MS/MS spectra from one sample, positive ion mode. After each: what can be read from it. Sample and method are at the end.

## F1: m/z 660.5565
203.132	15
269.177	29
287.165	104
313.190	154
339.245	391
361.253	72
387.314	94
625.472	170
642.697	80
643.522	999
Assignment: Tentative composition C41H74NO5+. This scan alone may not settle the call. tR 22.6 min.

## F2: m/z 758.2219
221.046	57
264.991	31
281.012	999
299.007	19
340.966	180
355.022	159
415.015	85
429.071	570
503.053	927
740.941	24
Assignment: Likely siloxane background ion. This scan alone may not settle the call. Estimated probability 0.93. tR 23.1 min.

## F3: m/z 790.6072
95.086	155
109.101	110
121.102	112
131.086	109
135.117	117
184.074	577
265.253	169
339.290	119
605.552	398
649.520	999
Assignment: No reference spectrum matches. Formula: undetermined. Low-mass fragments fit 135.117 C10H15+, 131.086 C10H11+, 121.102 C9H13+, 109.101 C8H13+, 95.086 C7H11+. tR 19.4 min.

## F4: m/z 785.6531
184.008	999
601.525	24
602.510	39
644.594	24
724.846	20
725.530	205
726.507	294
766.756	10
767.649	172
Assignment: Probably SM 40:2;O2, C45H89N2O6P, as [M+H]+. Estimated probability 0.86. tR 22.4 min.

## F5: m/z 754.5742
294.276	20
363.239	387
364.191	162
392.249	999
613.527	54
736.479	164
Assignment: The ion is C43H81NO7P+. This scan alone may not settle the call. Estimated probability 0.97. tR 22.7 min.
Fragment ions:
  392.249 C23H37O3P+•

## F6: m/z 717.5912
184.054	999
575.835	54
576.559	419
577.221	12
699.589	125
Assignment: The ion is C40H82N2O6P+. This scan alone may not settle the call. tR 19.9 min.

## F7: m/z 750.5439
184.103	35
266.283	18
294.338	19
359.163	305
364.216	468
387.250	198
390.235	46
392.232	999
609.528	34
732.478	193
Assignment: Tentative composition C43H77NO7P+. This scan alone may not settle the call. Estimated probability 0.74. tR 21.4 min.
Fragment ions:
  364.216 C21H33O3P+•
  359.163 C17H28O6P+

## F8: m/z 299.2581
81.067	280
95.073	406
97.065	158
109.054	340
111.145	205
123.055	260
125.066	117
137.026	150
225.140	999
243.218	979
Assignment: Tentative composition C18H35O3+. This scan alone may not settle the call. Much of the strong signal is not assigned to this ion. tR 23.0 min.

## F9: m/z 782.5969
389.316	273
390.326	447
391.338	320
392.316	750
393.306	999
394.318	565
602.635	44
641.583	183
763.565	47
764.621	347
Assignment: Tentative composition C45H83NO7P+. The selected precursor is its M+2 isotope peak. tR 23.1 min.

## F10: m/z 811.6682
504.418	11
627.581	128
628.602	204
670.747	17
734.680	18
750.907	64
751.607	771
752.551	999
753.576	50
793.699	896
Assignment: Tentative composition C47H92N2O6P+. This scan alone may not settle the call. Much of the strong signal is not assigned to this ion. tR 22.5 min.

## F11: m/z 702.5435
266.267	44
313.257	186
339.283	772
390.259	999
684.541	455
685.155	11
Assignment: Tentative composition C39H77NO7P+. tR 22.1 min.

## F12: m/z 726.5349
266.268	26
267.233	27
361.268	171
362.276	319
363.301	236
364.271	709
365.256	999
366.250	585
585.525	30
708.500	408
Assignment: Tentative composition C41H75NO7P+. The selected precursor is its M+2 isotope peak. tR 20.6 min.

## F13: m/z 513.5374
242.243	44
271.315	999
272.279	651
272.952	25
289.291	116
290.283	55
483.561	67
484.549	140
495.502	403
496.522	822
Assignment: Likely inorganic or metal-containing ion. This scan alone may not settle the call. Estimated probability 0.78. tR 20.2 min.

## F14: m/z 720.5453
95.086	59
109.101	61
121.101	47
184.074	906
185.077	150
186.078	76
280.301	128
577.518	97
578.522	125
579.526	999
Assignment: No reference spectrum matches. Formula: undetermined. Precursor loses C2H8NO4P to 579.526. Low-mass fragments fit 109.101 C8H13+, 95.086 C7H11+. tR 21.3 min.

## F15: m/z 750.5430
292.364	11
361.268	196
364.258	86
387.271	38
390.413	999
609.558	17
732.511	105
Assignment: Tentative composition C43H77NO7P+. tR 20.8 min.

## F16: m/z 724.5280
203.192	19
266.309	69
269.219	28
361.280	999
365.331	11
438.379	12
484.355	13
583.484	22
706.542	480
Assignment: The ion is C41H75NO7P+. This scan alone may not settle the call. tR 20.6 min.

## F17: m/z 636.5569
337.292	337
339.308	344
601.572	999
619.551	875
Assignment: The ion is C39H74NO5+. This scan alone may not settle the call. Much of the strong signal is not assigned to this ion. tR 22.8 min.

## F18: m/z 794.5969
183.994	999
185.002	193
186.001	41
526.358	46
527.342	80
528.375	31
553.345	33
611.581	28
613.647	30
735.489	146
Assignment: Tentative composition C46H83NO7P+. The selected precursor is its M+2 isotope peak. tR 20.3 min.

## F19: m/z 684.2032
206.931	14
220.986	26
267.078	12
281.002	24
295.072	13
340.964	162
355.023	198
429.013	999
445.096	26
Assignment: Likely siloxane background ion. This scan alone may not settle the call. Estimated probability 0.93. tR 22.4 min.

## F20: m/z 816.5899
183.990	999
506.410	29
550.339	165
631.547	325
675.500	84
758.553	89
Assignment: Tentative composition C48H83NO7P+. This scan alone may not settle the call. Much of the strong signal is not assigned to this ion. tR 19.7 min.

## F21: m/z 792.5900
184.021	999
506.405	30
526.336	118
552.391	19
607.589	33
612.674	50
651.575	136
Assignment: Tentative composition C46H83NO7P+. This scan alone may not settle the call. Much of the strong signal is not assigned to this ion. tR 20.2 min.

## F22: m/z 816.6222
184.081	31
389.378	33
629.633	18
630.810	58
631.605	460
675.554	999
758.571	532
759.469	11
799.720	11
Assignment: Tentative composition C44H87N3O8P+. This ion alone may not settle the call. tR 19.4 min.

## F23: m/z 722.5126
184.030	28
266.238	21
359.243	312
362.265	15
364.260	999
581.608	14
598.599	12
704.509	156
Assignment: Tentative composition C41H73NO7P+. tR 19.5 min.

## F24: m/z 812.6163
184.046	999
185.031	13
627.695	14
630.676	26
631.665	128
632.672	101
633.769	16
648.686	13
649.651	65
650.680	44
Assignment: Tentative composition C46H87NO8P+. tR 21.4 min.

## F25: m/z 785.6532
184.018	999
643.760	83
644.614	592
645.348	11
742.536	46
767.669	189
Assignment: Tentative composition C45H90N2O6P+. This scan alone may not settle the call. tR 22.7 min.

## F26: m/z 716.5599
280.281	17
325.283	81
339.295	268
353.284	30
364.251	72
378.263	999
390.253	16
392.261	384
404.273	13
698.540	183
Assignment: Tentative composition C40H79NO7P+. This scan alone may not settle the call. tR 22.8 min.

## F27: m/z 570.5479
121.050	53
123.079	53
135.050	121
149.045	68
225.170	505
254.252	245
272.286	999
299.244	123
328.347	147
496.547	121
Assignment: Tentative composition C35H72NO4+. This scan alone may not settle the call. Much of the strong signal is not assigned to this ion. tR 22.9 min.

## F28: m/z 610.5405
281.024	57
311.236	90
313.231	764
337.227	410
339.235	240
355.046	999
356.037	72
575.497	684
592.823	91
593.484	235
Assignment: Tentative composition C37H72NO5+. Much of the strong signal is not assigned to this ion. tR 22.7 min.

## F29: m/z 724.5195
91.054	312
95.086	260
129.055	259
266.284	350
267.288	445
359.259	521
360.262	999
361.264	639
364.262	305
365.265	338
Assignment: The ion is C41H73NO7P+. The selected precursor is its M+2 isotope peak. Estimated probability 0.96. tR 19.4 min.

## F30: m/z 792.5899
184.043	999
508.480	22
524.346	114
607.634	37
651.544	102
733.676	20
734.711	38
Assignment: Tentatively the lipid PC 38:4 (C46H84NO8P, [M+H-H2O]+). Estimated probability 0.66. tR 20.9 min.

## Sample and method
Species: Homo sapiens
Acquired on: LTQ Orbitrap Velos
Preparation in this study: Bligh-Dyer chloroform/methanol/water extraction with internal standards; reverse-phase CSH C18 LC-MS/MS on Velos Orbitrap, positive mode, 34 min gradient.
This injection: treatment: SARS-CoV-2 infection (USA-WA1/2020); strain: HEK293T-ACE2; material: cells
Study: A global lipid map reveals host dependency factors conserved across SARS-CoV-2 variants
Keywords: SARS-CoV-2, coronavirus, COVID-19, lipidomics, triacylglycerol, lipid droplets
